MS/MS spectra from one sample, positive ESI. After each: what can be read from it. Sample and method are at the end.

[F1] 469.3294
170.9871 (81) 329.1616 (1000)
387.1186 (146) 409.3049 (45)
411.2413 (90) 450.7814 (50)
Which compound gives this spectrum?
Tentative composition C28H46NaO4+. A better scan would help confirm this. Some main peaks are unassigned, so the spectrum may be mixed. Observed at 1838 s.

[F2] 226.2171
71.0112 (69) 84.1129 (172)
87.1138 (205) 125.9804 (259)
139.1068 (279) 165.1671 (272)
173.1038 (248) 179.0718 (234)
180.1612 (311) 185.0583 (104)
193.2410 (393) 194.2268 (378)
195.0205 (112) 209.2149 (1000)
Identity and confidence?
Tentative composition C14H28NO+. A better scan would help confirm this. Some main peaks are unassigned, so the spectrum may be mixed. Observed at 1833 s.

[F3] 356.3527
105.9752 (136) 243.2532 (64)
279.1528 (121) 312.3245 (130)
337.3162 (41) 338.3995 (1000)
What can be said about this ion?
The ion is C22H46NO2+. Some main peaks are unassigned, so the spectrum may be mixed. Observed at 1850 s.

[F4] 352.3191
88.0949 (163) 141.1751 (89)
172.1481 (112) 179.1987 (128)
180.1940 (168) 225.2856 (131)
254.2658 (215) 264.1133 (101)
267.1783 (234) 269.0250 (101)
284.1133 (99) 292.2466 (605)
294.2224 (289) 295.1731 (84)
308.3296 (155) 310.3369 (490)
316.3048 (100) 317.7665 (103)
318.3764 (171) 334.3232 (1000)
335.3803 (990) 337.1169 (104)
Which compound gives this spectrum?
Tentative composition C20H43NNaO2+. This ion alone may not settle the call. Some main peaks are unassigned, so the spectrum may be mixed. Observed at 1825 s.

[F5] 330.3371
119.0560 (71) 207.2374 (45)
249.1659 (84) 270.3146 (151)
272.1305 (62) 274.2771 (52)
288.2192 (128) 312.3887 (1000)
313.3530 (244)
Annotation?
Tentative composition C20H44NO2+. Some main peaks are unassigned, so the spectrum may be mixed. Observed at 1850 s.

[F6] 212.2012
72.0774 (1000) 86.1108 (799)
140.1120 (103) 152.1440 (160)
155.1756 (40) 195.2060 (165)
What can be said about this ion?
Tentative composition C13H26NO+. Some main peaks are unassigned, so the spectrum may be mixed. Observed at 1854 s.

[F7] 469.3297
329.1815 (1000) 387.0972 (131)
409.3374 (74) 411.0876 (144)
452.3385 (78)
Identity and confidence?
Tentative composition C28H46NaO4+. A better scan would help confirm this. Some main peaks are unassigned, so the spectrum may be mixed. Observed at 1848 s.

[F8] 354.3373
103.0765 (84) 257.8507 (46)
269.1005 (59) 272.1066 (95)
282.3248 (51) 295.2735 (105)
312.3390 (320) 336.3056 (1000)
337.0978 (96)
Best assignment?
Tentative composition C22H44NO2+. Observed at 1849 s.

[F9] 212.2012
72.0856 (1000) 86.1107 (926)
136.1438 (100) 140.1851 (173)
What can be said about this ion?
Tentative composition C13H26NO+. Some main peaks are unassigned, so the spectrum may be mixed. Observed at 1826 s.

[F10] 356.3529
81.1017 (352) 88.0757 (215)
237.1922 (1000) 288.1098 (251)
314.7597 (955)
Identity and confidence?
The ion is C22H46NO2+. Some main peaks are unassigned, so the spectrum may be mixed. Observed at 1821 s.

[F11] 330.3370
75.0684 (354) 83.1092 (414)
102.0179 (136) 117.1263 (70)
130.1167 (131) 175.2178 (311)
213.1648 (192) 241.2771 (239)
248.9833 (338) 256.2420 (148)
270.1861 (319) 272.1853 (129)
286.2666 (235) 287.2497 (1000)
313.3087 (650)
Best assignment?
The ion is C20H44NO2+. Some main peaks are unassigned, so the spectrum may be mixed. Observed at 1841 s.

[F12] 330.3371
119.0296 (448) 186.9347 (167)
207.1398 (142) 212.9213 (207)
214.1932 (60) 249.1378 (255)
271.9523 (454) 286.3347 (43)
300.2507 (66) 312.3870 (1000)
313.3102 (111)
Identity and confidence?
The ion is C20H44NO2+. Some main peaks are unassigned, so the spectrum may be mixed. Observed at 1831 s.

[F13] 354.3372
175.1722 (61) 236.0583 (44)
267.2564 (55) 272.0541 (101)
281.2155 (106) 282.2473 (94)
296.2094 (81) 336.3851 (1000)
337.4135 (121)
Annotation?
Tentative composition C22H44NO2+. Some main peaks are unassigned, so the spectrum may be mixed. Observed at 1839 s.

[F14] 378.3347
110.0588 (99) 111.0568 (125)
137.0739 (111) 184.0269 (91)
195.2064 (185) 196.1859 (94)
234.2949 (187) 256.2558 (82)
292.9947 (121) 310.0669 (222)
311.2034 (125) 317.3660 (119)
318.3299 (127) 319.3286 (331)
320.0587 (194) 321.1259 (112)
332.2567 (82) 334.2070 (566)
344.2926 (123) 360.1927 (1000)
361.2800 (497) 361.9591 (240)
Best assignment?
Tentative composition C22H45NNaO2+. This ion alone may not settle the call. Some main peaks are unassigned, so the spectrum may be mixed. Observed at 1838 s.

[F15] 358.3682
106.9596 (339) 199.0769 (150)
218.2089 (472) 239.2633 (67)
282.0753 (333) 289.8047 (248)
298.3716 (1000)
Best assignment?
Tentative composition C22H48NO2+. Some main peaks are unassigned, so the spectrum may be mixed. Observed at 1824 s.

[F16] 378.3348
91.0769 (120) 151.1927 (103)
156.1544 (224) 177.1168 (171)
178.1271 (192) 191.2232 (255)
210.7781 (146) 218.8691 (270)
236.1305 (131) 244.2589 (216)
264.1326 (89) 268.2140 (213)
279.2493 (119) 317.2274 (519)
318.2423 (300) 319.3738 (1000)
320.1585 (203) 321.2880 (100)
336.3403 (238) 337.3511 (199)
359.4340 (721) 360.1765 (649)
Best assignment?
Tentative composition C22H45NNaO2+. This ion alone may not settle the call. Some main peaks are unassigned, so the spectrum may be mixed. Observed at 1847 s.

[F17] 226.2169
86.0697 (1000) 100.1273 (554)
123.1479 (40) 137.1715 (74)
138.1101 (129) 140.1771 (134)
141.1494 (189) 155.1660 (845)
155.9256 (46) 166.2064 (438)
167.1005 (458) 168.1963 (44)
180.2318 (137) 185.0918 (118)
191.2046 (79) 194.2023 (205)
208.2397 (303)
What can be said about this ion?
Tentative composition C14H28NO+. A better scan would help confirm this. Some main peaks are unassigned, so the spectrum may be mixed. Observed at 1824 s.

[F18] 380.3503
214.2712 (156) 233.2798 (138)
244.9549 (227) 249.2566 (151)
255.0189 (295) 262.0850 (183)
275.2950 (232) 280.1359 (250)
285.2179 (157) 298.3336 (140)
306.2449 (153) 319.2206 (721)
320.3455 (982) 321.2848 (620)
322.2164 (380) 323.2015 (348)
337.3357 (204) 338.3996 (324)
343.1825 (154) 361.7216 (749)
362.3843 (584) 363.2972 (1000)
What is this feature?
Tentative composition C22H47NNaO2+. This ion alone may not settle the call. Some main peaks are unassigned, so the spectrum may be mixed. Observed at 1850 s.

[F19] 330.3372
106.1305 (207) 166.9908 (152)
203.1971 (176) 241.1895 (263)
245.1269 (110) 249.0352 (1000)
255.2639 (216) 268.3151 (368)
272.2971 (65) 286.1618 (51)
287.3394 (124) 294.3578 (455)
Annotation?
Tentative composition C20H44NO2+. Some main peaks are unassigned, so the spectrum may be mixed. Observed at 1822 s.

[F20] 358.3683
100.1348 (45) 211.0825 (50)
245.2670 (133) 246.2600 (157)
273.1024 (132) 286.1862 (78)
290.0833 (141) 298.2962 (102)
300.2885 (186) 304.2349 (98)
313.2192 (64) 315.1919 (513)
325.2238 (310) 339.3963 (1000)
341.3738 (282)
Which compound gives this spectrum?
The ion is C22H48NO2+. Some main peaks are unassigned, so the spectrum may be mixed. Observed at 1852 s.

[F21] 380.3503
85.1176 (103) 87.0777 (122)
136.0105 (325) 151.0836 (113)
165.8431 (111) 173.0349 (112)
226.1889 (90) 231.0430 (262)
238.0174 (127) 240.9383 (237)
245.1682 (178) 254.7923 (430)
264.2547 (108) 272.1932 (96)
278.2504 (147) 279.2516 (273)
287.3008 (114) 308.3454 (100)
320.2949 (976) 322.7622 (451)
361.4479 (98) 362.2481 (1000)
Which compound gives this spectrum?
Tentative composition C22H47NNaO2+. This ion alone may not settle the call. Some main peaks are unassigned, so the spectrum may be mixed. Observed at 1832 s.

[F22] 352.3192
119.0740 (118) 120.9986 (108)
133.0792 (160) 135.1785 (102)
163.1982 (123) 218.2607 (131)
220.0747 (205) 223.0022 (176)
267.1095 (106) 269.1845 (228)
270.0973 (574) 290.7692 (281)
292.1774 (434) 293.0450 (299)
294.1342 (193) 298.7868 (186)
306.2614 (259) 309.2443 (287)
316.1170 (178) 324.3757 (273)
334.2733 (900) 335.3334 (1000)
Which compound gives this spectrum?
Tentative composition C20H43NNaO2+. This ion alone may not settle the call. Some main peaks are unassigned, so the spectrum may be mixed. Observed at 1853 s.

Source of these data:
Organism or sample type: Homo sapiens
Mass spectrometer: LTQ Orbitrap Velos
Strain: HEK293T
Time: 48 h
Treatment: viral protein N plasmid
Material: cells
Dataset: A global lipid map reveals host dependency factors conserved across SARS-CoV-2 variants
